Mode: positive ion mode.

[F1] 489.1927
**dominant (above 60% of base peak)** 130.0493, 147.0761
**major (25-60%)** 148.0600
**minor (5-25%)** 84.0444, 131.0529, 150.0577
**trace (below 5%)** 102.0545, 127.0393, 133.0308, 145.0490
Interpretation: Low-mass fragments fit 130.0493 C5H8NO3+, 84.0444 C4H6NO+. No formula scored well. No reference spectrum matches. Elutes at 19 s.

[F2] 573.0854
**dominant (above 60% of base peak)** 303.0503 [C15H11O7+], 573.0851 [precursor]
**major (25-60%)** 325.0298 [C15H10NaO7+], 529.0958 [C23H22NaO13+ (CO2 lost)]
**minor (5-25%)** 271.0413 [C9H12NaO8+], 324.0227 [C15H9NaO7+•], 377.0157 [C16H9O11+], 395.0286, 487.0800, 521.0603
Interpretation: Likely Quercetin 3-O-malonylglucoside, O=C(O)CC(=O)OCC1OC(Oc2c(-c3ccc(O)c(O)c3)oc3cc(O)cc(O)c3c2=O)C(O)C(O)C1O or a close isomer (C24H22O15, [M+Na]+). Elutes at 237 s.

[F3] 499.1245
**dominant (above 60% of base peak)** 163.0388 [C9H7O3+]
**minor (5-25%)** 135.0449 [C8H7O2+], 145.0278 [C9H5O2+], 164.0419, 173.0052, 185.0203, 319.0805 [C16H15O7+], 335.0342
**trace (below 5%)** 234.1120, 237.0238
Interpretation: Tentatively Isochlorogenic acid A, O=C(C=Cc1ccc(O)c(O)c1)OC1CC(O)(C(=O)O)CC(OC(=O)C=Cc2ccc(O)c(O)c2)C1O (C25H24O12, [M+H-H2O]+). Elutes at 240 s.
Ranked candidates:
Isochlorogenic acid A, O=C(C=Cc1ccc(O)c(O)c1)OC1CC(O)(C(=O)O)CC(OC(=O)C=Cc2ccc(O)c(O)c2)C1O as [M+H-H2O]+ (0.63)
3,4-di-O-caffeoylquinic acid, O=C(C=Cc1ccc(O)c(O)c1)OC1CC(O)(C(=O)O)CC(O)C1OC(=O)C=Cc1ccc(O)c(O)c1 as [M+H-H2O]+ (0.06)
Cynarin, O=C(C=Cc1ccc(O)c(O)c1)OC1CC(OC(=O)C=Cc2ccc(O)c(O)c2)(C(=O)O)CC(O)C1O as [M+H-H2O]+ (0.06)
3,4-Dicaffeoyl-1,5-quinolactone, O=C(C=Cc1ccc(O)c(O)c1)OC1CC2(O)CC(OC2=O)C1OC(=O)C=Cc1ccc(O)c(O)c1 as [M+H]+ (0.05)
not listed (0.20)

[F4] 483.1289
**dominant (above 60% of base peak)** 213.0903 [C14H13O2+], 241.0876
**major (25-60%)** 185.0958 [C13H13O+], 195.0789 [C14H11O+]
**minor (5-25%)** 167.0853 [C13H11+], 197.0950 [C14H13O+], 198.0657 [C13H10O2+•], 215.1068 [C14H15O2+], 242.0923, 243.0995 [C15H15O3+]
Interpretation: Tentative composition C25H23O10+. Elutes at 273 s.

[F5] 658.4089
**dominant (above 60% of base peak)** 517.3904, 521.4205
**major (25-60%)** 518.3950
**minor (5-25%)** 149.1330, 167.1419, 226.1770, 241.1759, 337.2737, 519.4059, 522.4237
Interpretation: Precursor loses C2H8NO4P to 517.3904. Low-mass fragments fit 149.1330 C11H17+. Ranked ion formulas (unconfirmed): C39H57NNaO6+, score 0.12. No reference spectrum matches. Elutes at 468 s.

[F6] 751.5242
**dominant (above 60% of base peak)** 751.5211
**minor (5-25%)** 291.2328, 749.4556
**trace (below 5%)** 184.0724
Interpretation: Tentative composition C38H76N2O10P+. Elutes at 484 s.

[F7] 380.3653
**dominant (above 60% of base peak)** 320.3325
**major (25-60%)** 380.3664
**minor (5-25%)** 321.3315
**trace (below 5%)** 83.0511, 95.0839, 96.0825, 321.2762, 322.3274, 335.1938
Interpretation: Ranked ion formulas (unconfirmed): C23H46N3O+, score 0.11. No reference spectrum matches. Elutes at 508 s.

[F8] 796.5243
**dominant (above 60% of base peak)** 184.0741
**minor (5-25%)** 277.1822 [C20H23N+•], 613.4503, 659.4922, 796.5186 [precursor]
**trace (below 5%)** 185.0770, 249.1875, 614.4571, 660.4975, 778.5441
Interpretation: Tentative composition C42H80KNO8P+. Elutes at 533 s.

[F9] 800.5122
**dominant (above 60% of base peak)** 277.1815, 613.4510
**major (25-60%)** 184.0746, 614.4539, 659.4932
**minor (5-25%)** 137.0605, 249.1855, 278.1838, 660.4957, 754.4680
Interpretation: Precursor loses C2H6O to 754.4680, C2H8NO4P to 659.4932. No formula scored well. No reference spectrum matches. Elutes at 534 s.

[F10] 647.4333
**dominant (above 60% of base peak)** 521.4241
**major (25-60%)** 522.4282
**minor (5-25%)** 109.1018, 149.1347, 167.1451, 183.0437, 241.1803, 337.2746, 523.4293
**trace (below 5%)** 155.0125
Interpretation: Likely formula C34H63O9P ([M+H]+, ion C34H64O9P+). Elutes at 543 s.

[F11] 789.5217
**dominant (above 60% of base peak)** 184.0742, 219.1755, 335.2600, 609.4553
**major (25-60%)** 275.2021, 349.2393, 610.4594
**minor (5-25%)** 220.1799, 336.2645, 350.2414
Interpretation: Precursor loses C6H12O6 to 609.4553. No formula scored well. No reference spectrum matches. Elutes at 555 s.

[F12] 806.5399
**dominant (above 60% of base peak)** 665.5212
**major (25-60%)** 331.2646 [C22H35O2+], 387.2929 [C28H37N+•], 666.5192 [C39H73NO5P+], 667.5306 [C43H71O5+]
**minor (5-25%)** 175.1498, 335.2596 [C21H35O3+], 388.2977, 405.3089, 806.5359 [precursor]
Interpretation: Tentative composition C45H77NO9P+. Elutes at 556 s.

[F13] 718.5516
**dominant (above 60% of base peak)** 538.4875, 575.5074
**major (25-60%)** 539.4926, 556.4968 [C33H66NO5+], 576.5110, 595.4777 [C32H67O9+]
**minor (5-25%)** 266.2513, 280.2656, 557.4981, 596.4790
Interpretation: Likely formula C39H75NO10 ([M+H]+, ion C39H76NO10+). Likely class: Sphingolipids. Elutes at 562 s.

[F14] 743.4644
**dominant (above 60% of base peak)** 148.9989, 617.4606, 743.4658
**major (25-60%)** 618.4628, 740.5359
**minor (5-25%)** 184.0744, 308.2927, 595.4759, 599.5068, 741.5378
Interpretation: Tentative composition C43H68O8P+. Elutes at 563 s.

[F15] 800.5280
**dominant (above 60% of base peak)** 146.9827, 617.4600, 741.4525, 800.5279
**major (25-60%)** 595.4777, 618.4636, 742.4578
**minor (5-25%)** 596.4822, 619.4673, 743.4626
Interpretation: Precursor loses C3H9N to 741.4525. No formula scored well. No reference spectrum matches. Elutes at 591 s.

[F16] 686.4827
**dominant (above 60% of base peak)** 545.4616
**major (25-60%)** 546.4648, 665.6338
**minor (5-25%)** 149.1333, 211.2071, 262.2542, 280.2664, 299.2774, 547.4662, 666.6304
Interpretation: Precursor loses C2H8NO4P to 545.4616. Low-mass fragments fit 149.1333 C11H17+. No formula scored well. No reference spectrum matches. Elutes at 595 s.

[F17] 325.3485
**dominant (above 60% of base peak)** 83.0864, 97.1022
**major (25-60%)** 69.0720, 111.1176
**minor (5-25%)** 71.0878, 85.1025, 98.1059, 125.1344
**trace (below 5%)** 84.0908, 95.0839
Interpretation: Ranked ion formulas (unconfirmed): C22H45O+, score 0.57. Top candidate: [M+H]+ of C22H44O. Assuming C22H45O+: assigned ions: 111.1176 C8H15+, 97.1022 C7H13+, 83.0864 C6H11+. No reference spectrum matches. Elutes at 603 s.

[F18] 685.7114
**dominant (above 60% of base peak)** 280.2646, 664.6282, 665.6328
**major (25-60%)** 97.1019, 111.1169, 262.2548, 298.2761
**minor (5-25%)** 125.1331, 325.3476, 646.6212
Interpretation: Low-mass fragments fit 125.1331 C9H17+, 111.1169 C8H15+, 97.1019 C7H13+. No formula scored well. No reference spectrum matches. Elutes at 604 s.

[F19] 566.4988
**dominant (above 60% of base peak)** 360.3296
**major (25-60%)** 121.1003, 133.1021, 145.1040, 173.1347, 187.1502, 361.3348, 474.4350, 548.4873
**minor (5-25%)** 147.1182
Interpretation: Precursor loses H2O to 548.4873. Low-mass fragments fit 133.1021 C10H13+. No formula scored well. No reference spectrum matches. Elutes at 629 s.

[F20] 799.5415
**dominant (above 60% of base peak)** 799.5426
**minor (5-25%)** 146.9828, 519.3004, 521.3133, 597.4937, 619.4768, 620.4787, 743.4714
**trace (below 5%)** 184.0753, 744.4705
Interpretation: Precursor loses C6H12O6 to 619.4768. No formula scored well. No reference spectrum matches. Elutes at 630 s.

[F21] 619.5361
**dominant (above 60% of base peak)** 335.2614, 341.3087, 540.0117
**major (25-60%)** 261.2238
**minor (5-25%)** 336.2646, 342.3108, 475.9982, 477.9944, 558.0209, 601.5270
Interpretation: Precursor loses H2O to 601.5270. No formula scored well. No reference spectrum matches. Elutes at 645 s.

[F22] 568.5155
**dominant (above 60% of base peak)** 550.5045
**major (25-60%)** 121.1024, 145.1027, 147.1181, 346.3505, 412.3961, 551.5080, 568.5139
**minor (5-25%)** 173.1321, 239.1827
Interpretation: Precursor loses H2O to 550.5045. Low-mass fragments fit 173.1321 C13H17+. No formula scored well. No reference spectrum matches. Elutes at 647 s.

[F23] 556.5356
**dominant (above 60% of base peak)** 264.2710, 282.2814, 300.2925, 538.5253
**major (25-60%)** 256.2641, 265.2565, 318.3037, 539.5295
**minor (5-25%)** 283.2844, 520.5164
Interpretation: Precursor loses H2O to 538.5253, 2 H2O to 520.5164. No formula scored well. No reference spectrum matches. Elutes at 660 s.

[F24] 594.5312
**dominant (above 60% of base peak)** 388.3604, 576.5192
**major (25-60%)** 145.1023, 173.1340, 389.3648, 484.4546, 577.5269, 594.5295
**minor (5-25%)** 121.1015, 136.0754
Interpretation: Precursor loses H2O to 576.5192. Low-mass fragments fit 121.1015 C9H13+. No formula scored well. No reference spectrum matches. Elutes at 665 s.

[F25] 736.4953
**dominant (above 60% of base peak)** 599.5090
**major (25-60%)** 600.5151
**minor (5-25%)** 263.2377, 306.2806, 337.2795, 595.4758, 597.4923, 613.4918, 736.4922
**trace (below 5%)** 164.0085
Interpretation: The ion is C39H72NNaO8P+. Elutes at 666 s.

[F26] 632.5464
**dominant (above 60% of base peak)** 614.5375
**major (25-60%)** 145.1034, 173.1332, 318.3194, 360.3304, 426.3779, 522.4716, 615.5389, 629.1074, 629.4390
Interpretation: Precursor loses H2O to 614.5375. Low-mass fragments fit 173.1332 C13H17+. No formula scored well. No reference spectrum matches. Elutes at 673 s.

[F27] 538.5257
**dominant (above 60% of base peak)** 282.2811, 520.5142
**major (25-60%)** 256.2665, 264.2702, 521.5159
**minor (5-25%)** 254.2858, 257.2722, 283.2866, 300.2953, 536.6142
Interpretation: Precursor loses H2O to 520.5142. No formula scored well. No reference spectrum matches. Elutes at 673 s.

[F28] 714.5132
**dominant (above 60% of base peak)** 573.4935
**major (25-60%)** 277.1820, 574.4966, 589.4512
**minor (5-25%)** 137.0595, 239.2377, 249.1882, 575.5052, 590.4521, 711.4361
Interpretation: Tentative composition C40H74O8P+. The selected precursor is its M+1 isotope peak. Elutes at 676 s.

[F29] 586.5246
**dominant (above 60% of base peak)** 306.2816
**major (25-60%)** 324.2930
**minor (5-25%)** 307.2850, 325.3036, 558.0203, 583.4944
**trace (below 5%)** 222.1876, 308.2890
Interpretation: Tentative composition C38H68NO3+. This scan alone may not settle the call. Elutes at 685 s.

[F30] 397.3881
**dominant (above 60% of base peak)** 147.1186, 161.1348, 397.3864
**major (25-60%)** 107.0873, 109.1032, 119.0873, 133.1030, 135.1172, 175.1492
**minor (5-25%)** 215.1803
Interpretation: Low-mass fragments fit 135.1172 C10H15+. No formula scored well. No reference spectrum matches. Elutes at 696 s.

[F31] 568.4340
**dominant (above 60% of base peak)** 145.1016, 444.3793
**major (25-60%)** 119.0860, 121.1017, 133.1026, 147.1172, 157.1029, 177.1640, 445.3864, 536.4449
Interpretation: Low-mass fragments fit 147.1172 C11H15+, 145.1016 C11H13+, 121.1017 C9H13+, 119.0860 C9H11+. No formula scored well. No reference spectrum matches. Elutes at 705 s.

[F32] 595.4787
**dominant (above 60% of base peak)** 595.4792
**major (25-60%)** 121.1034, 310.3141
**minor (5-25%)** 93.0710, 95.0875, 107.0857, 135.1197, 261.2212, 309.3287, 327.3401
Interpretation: Low-mass fragments fit 107.0857 C8H11+, 93.0710 C7H9+. No formula scored well. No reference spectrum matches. Elutes at 705 s.

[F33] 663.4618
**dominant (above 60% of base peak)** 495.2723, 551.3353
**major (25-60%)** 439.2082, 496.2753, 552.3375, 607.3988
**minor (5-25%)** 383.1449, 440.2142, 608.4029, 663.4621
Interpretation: Precursor loses C4H8 to 607.3988. Ranked ion formulas (unconfirmed): C35H68O9P+, score 0.19. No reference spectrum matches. Elutes at 709 s.

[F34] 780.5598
**dominant (above 60% of base peak)** 184.0750 [C12H10NO+]
**major (25-60%)** 595.4786
**minor (5-25%)** 335.1530, 596.4819, 780.5649
**trace (below 5%)** 185.0782, 225.0419, 337.1670, 597.4862, 599.5075
Interpretation: Likely formula C44H78NO8P ([M+H]+, ion C44H79NO8P+). This scan alone may not settle the call. Elutes at 722 s.

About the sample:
Source given for the study: food metagenome
Mass spectrometer: maXis
Sample: method: C18 reverse phase, positive ESI, maXis Impact HD; material: food
Title: GFOP - Food - Plate1-26;28
